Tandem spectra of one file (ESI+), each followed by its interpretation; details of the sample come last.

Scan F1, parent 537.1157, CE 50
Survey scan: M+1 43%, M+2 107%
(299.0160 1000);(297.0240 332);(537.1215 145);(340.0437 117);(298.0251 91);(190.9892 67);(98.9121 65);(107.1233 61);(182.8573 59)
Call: No confident match or formula. RT 9.6 min.

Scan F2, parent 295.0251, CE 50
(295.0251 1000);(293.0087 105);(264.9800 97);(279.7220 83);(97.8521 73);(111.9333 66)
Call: Likely inorganic or metal-containing ion. Confidence 0.65. RT 9.6 min.

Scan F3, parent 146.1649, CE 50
(72.0806 1000) = C4H10N+ (C3H10N2 lost);(112.1125 228);(58.6071 177);(103.7455 165);(60.0794 136);(128.6706 132)
Call: Likely formula C7H19N3 ([M+H]+, ion C7H20N3+). Likely class: Organonitrogen compounds. Confidence 0.90. RT 9.6 min.
Candidates for C7H19N3 [M+H]+, with the chance of each: 30% spermidine, NCCCCNCCCN | 3% N,N-Bis(3-aminopropyl)methylamine, CN(CCCN)CCCN | 67% none of these

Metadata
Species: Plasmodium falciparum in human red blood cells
Instrument: Thermo Orbitrap Exploris 240
Sample metadata: treatment: vehicle (DMSO); health: infected; material: red blood cells; time: 12 h; strain: PfD7-GFP; chromatography: HILIC; Atlantis Premier BEH Z-HILIC (100 x 2.1mm, 1.7um)
Data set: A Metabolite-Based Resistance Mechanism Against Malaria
